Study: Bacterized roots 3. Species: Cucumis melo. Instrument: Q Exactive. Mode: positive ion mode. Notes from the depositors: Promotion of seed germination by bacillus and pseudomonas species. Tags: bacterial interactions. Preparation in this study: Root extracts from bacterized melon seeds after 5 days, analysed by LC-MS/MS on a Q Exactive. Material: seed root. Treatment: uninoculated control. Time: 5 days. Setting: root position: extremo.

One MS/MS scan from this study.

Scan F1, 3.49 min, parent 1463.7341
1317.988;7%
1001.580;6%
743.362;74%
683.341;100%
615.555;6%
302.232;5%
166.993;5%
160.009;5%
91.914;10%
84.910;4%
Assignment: Ion formula C76H112NaO26+; adduct and structure open. This ion alone may not settle the call. Some main peaks are unassigned, so the spectrum may be mixed.
